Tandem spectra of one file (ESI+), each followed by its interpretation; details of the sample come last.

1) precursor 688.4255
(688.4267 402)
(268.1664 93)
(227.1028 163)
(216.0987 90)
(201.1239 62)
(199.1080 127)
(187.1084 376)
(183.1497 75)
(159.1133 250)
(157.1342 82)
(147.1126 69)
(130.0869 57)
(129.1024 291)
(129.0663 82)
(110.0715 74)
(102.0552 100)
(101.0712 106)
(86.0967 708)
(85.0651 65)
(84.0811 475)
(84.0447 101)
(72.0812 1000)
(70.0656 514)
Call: Tentative composition C31H58N7O10+. Estimated probability 0.67. Eluted at 129 s.
Peaks: 70.0656 C4H8N+; 72.0812 C4H10N+; 84.0447 C4H6NO+; 84.0811 C5H10N+; 85.0651 C5H9O+; 86.0967 C5H12N+; 101.0712 C4H9N2O+; 102.0552 C4H8NO2+; 110.0715 C5H8N3+; 129.0663 C5H9N2O2+; 130.0869 C6H12NO2+; 147.1126 C6H15N2O2+; 157.1342 C8H17N2O+; 159.1133 C7H15N2O2+; 183.1497 C10H19N2O+; 187.1084 C8H15N2O3+; 199.1080 C9H15N2O3+; 201.1239 C9H17N2O3+; 227.1028 C10H15N2O4+; 268.1664 C13H22N3O3+; 688.4267 precursor

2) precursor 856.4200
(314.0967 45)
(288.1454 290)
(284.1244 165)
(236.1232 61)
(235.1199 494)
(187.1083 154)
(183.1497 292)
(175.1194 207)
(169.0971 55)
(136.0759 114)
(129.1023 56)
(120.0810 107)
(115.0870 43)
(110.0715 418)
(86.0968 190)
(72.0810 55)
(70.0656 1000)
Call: Fragments with one fitting formula: 136.0759 C8H10NO+, 120.0810 C8H10N+, 110.0715 C5H8N3+, 86.0968 C5H12N+, 72.0810 C4H10N+, 70.0656 C4H8N+. Possible markers: 110.0715 (histidine immonium), 86.0968 (leucine or isoleucine immonium), 70.0656 (proline immonium). Eluted at 130 s.

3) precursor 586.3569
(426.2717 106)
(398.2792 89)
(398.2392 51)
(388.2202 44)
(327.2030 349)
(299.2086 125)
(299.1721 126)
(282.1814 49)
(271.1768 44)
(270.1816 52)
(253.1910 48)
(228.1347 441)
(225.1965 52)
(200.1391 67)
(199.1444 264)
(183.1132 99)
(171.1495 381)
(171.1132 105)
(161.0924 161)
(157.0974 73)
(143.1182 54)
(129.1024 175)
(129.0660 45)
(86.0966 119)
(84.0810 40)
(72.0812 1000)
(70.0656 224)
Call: Likely formula C26H47N7O8 ([M+H]+, ion C26H48N7O8+). Estimated probability 0.71. Eluted at 131 s.
Peaks: 70.0656 C4H8N+; 72.0812 C4H10N+; 84.0810 C5H10N+; 86.0966 C5H12N+; 129.0660 C5H9N2O2+; 143.1182 C7H15N2O+; 157.0974 C7H13N2O2+; 161.0924 C6H13N2O3+; 171.1132 C8H15N2O2+; 171.1495 C9H19N2O+; 183.1132 C9H15N2O2+; 199.1444 C10H19N2O2+; 200.1391 C9H18N3O2+; 225.1965 C13H25N2O+; 228.1347 C10H18N3O3+; 253.1910 C14H25N2O2+; 270.1816 C13H24N3O3+; 271.1768 C12H23N4O3+; 282.1814 C14H24N3O3+; 299.1721 C13H23N4O4+; 299.2086 C14H27N4O3+; 388.2202 C16H30N5O6+; 398.2392 C18H32N5O5+; 398.2792 C24H36N3O2+; 426.2717 C20H36N5O5+

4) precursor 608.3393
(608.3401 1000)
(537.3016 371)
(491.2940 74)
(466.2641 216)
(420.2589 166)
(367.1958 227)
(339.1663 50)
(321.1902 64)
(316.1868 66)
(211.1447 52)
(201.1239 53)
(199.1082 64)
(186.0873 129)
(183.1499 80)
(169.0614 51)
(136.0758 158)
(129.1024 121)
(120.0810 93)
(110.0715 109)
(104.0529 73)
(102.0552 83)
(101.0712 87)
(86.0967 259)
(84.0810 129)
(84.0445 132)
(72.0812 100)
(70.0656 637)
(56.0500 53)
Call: Tentative composition C26H47N7NaO8+. Estimated probability 0.71. Eluted at 131 s.
Peaks: 56.0500 C3H6N+; 70.0656 C4H8N+; 72.0812 C4H10N+; 84.0445 C4H6NO+; 84.0810 C5H10N+; 86.0967 C5H12N+; 101.0712 C4H9N2O+; 102.0552 C4H8NO2+; 110.0715 C5H8N3+; 120.0810 C8H10N+; 136.0758 C8H10NO+; 169.0614 C7H9N2O3+; 183.1499 C10H19N2O+; 186.0873 C7H12N3O3+; 199.1082 C9H15N2O3+; 201.1239 C9H17N2O3+; 211.1447 C11H19N2O2+; 339.1663 C15H23N4O5+; 367.1958 C15H28N4NaO5+; 491.2940 C22H40N6NaO5+; 608.3401 precursor

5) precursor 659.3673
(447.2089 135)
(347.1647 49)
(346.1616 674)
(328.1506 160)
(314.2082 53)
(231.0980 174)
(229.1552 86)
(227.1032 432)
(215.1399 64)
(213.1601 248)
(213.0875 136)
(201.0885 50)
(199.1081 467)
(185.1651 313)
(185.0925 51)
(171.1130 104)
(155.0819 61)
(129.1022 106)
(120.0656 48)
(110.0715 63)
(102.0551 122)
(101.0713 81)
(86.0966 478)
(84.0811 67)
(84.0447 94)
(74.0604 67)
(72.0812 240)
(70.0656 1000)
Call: Fragments with one fitting formula: 171.1130 C8H15N2O2+, 155.0819 C7H11N2O2+, 110.0715 C5H8N3+, 102.0551 C4H8NO2+, 101.0713 C4H9N2O+, 86.0966 C5H12N+, 84.0811 C5H10N+, 84.0447 C4H6NO+, 74.0604 C3H8NO+, 72.0812 C4H10N+, 70.0656 C4H8N+. Possible markers: 86.0966 (leucine or isoleucine immonium), 70.0656 (proline immonium). Eluted at 133 s.

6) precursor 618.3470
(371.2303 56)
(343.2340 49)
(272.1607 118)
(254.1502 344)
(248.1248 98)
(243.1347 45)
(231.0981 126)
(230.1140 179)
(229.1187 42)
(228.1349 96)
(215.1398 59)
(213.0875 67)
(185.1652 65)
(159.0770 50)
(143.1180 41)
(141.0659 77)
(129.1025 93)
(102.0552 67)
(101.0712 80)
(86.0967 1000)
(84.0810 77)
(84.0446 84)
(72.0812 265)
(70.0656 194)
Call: Tentative composition C26H48N7O10+. Estimated probability 0.75. Eluted at 133 s.
Peaks: 70.0656 C4H8N+; 72.0812 C4H10N+; 84.0446 C4H6NO+; 84.0810 C5H10N+; 86.0967 C5H12N+; 101.0712 C4H9N2O+; 102.0552 C4H8NO2+; 141.0659 C6H9N2O2+; 143.1180 C7H15N2O+; 159.0770 C6H11N2O3+; 185.1652 C10H21N2O+; 213.0875 C9H13N2O4+; 215.1398 C10H19N2O3+; 228.1349 C10H18N3O3+; 229.1187 C10H17N2O4+; 230.1140 C9H16N3O4+; 231.0981 C9H15N2O5+; 254.1502 C12H20N3O3+; 272.1607 C12H22N3O4+; 343.2340 C16H31N4O4+; 371.2303 C17H31N4O5+
Structure candidates for C26H47N7O10 [M+H]+, most likely first: 0.12 CC(C)CC(NC(=O)C(NC(=O)CN)C(C)O)C(=O)NC(C(=O)NC(CCC(N)=O)C(=O)NC(C(=O)O)C(C)O)C(C)C (in silico); 0.88 something else

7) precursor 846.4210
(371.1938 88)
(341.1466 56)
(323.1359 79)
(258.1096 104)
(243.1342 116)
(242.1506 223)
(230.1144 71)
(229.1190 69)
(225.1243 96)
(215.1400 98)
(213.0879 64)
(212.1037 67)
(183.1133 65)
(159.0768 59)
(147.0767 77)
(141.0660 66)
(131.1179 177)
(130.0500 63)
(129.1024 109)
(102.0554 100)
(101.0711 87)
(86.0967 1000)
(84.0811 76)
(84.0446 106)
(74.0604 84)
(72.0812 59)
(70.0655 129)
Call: Tentative composition C35H60N9O15+. Estimated probability 0.88. Eluted at 133 s.
Peaks: 70.0655 C4H8N+; 72.0812 C4H10N+; 74.0604 C3H8NO+; 84.0446 C4H6NO+; 84.0811 C5H10N+; 86.0967 C5H12N+; 101.0711 C4H9N2O+; 102.0554 C4H8NO2+; 130.0500 C5H8NO3+; 131.1179 C6H15N2O+; 141.0660 C6H9N2O2+; 147.0767 C5H11N2O3+; 159.0768 C6H11N2O3+; 183.1133 C9H15N2O2+; 212.1037 C9H14N3O3+; 215.1400 C10H19N2O3+; 225.1243 C11H17N2O3+; 242.1506 C11H20N3O3+; 243.1342 C11H19N2O4+

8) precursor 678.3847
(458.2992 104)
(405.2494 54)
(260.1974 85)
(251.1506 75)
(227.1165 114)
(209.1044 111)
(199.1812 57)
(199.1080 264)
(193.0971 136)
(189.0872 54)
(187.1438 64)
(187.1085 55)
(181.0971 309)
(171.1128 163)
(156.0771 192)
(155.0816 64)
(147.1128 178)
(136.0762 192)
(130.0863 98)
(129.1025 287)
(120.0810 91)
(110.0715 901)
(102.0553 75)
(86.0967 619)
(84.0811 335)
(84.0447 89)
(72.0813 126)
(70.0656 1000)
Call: Fragments with one fitting formula: 156.0771 C6H10N3O2+, 155.0816 C7H11N2O2+, 147.1128 C6H15N2O2+, 136.0762 C8H10NO+, 130.0863 C6H12NO2+, 120.0810 C8H10N+, 110.0715 C5H8N3+, 102.0553 C4H8NO2+, 86.0967 C5H12N+, 84.0811 C5H10N+, 84.0447 C4H6NO+, 72.0813 C4H10N+, 70.0656 C4H8N+. Possible markers: 136.0762 (tyrosine immonium), 110.0715 (histidine immonium), 86.0967 (leucine or isoleucine immonium). Eluted at 134 s.

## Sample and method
Organism: Mus musculus
Mass spectrometer: Q Exactive
Extract: methanol-water (1:1)
Method: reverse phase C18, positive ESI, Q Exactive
Material: duodenum
Dataset: ABX 3D Mouse Plates 1-16
